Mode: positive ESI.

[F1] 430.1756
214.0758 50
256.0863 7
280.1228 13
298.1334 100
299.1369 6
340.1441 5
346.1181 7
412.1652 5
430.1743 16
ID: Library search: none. No formula scored well. Precursor loses C5H8O4 to 298.1334. Eluted at 3.2 min.

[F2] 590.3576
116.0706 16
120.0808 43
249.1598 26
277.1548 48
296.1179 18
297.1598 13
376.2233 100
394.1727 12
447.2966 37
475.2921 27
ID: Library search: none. No formula scored well. By mass alone: 120.0808 C8H10N+, 116.0706 C5H10NO2+. Possible markers: 120.0808 (phenylalanine immonium). Eluted at 3.5 min.

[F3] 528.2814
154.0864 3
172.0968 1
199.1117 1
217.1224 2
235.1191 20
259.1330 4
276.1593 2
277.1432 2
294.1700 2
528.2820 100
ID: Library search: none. No formula scored well. By mass alone: 154.0864 C8H12NO2+. Eluted at 3.2 min.

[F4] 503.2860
116.0706 8 C5H10NO2+
120.0808 13 C8H10N+
213.1234 100 C10H17N2O3+
214.1270 5
226.1074 10 C11H16NO4+
272.1718 13
273.1751 3
298.1511 20 C14H22N2O5+•
299.1547 6
ID: Tentatively Probestin, CC(C)CC(NC(=O)C(O)C(N)Cc1ccccc1)C(=O)N1CCCC1C(=O)N1CCCC1C(=O)O or a related isomer (C26H38N4O6, [M+H]+). Confidence 0.52. Eluted at 3.5 min.
Chance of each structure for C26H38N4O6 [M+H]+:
- Probestin, CC(C)CC(NC(=O)C(O)C(N)Cc1ccccc1)C(=O)N1CCCC1C(=O)N1CCCC1C(=O)O: 0.39
- CCC(C)C(NC(=O)C(O)C(N)Cc1ccccc1)C(=O)N1CCCC1C(=O)N1CCCC1C(=O)O (in silico): 0.04
- something else: 0.57

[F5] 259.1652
101.0709 5 C4H9N2O+
129.0658 48 C5H9N2O2+
130.0498 100 C5H8NO3+
130.1225 14 C7H16NO+
147.0763 51 C5H11N2O3+
242.1385 3
259.1651 3 precursor
ID: Tentatively 4-methylhexanoylglutamine, CCC(C)CCC(=O)NC(CCC(N)=O)C(=O)O or a related isomer (C12H22N2O4, [M+H]+). Confidence 0.52. Eluted at 2.9 min.
Chance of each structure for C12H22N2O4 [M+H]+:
- Gln-C7:0, CCCCCCC(=O)NC(CCC(N)=O)C(=O)O: 0.30
- 4-methylhexanoylglutamine, CCC(C)CCC(=O)NC(CCC(N)=O)C(=O)O: 0.14
- CC(C)CCCC(=O)NC(CCC(N)=O)C(=O)O (in silico): 0.04
- something else: 0.52

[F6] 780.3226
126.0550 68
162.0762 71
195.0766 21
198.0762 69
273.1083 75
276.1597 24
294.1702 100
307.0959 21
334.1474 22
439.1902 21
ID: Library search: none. No formula scored well. By mass alone: 126.0550 C6H8NO2+. Eluted at 3.3 min.

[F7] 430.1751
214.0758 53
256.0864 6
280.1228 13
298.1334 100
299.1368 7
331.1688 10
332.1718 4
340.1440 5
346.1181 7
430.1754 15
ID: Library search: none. No formula scored well. Precursor loses C5H8O4 to 298.1334. Eluted at 2.8 min.

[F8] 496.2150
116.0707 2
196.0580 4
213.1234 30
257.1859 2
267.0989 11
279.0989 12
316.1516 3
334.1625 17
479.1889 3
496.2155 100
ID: Ion formula probably C22H35NNaO10+. This ion alone may not settle the call. Eluted at 3.2 min.

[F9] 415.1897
121.0284 14 C7H5O2+
180.0656 15 C9H10NO3+
198.0761 100 C9H12NO4+
199.1117 15 C14H15O+
217.1224 18 C14H17O2+
258.1488 15 C16H20NO2+
259.1330 26 C16H19O3+
276.1595 19 C16H22NO3+
277.1435 19 C16H21O4+
294.1700 40 C16H24NO4+
ID: Ion C19H31N2O6S+, likely [M+H]+ of C19H30N2O6S; structure open. Confidence 0.84. Eluted at 3.2 min.

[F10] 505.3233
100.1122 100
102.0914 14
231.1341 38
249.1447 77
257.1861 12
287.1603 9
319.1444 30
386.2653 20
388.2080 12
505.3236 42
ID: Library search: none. Ranked ion formulas (unconfirmed): C23H45N4O8+, score 0.22. By mass alone: 102.0914 C5H12NO+, 100.1122 C6H14N+. Eluted at 2.9 min.

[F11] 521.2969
120.0808 64 C8H10N+
130.0863 5 C6H12NO2+
210.1125 40 C11H16NO3+
227.1391 38 C11H19N2O3+
228.1232 33 C11H18NO4+
245.1497 100 C11H21N2O4+
249.1598 9 C14H21N2O2+
384.2131 6 C18H30N3O6+
503.2866 11 C26H39N4O6+ (H2O lost)
521.2969 22 precursor
ID: Ion C26H41N4O7+, likely [M+H]+ of C26H40N4O7; structure open. Confidence 0.86. Eluted at 3.5 min.

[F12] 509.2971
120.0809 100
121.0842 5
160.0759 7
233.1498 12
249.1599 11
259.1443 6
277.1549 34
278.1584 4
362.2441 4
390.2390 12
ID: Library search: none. Ranked ion formulas (unconfirmed): C25H41N4O7+, score 0.12. By mass alone: 120.0809 C8H10N+. Possible markers: 120.0809 (phenylalanine immonium). Eluted at 3.0 min.

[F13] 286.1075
122.0601 17 C7H8NO+
123.0441 12 C7H7O2+
136.0757 100 C8H10NO+
137.0790 5
151.0390 76 C8H7O3+
152.0424 4
240.1019 4
ID: Tentatively 2-(4-hydroxyphenyl)-2-[(2-phenylacetyl)amino]acetic acid, O=C(Cc1ccccc1)NC(C(=O)O)c1ccc(O)cc1 (C16H15NO4, [M+H]+). Confidence 0.55. Eluted at 3.5 min.
Chance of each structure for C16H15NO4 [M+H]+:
- 2-(4-hydroxyphenyl)-2-[(2-phenylacetyl)amino]acetic acid, O=C(Cc1ccccc1)NC(C(=O)O)c1ccc(O)cc1: 0.55
- something else: 0.45

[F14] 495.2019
127.0978 3
173.1033 6 C6H13N4O2+
199.0825 3
304.1438 75
305.1472 4
330.1231 100
331.1263 6
364.1616 5 C16H22N5O5+
495.2022 19 precursor
ID: Ion C21H31N6O6S+, likely [M+H]+ of C21H30N6O6S; structure open. Class: Carboxylic acids and derivatives. Confidence 0.88. Eluted at 3.5 min.

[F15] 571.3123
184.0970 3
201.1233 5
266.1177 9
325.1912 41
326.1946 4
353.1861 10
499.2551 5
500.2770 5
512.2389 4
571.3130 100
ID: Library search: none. No formula scored well. Precursor loses C3H9N to 512.2389. Eluted at 2.9 min.

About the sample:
Organism: Streptomyces sp.
MS platform: Q Exactive
Study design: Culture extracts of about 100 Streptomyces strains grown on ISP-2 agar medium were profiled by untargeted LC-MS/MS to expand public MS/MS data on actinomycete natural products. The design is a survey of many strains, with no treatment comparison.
Material: culture extract
Method: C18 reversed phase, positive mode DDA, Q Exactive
Medium: ISP-2 agar
Extract: methanol
Time: 14 days
Data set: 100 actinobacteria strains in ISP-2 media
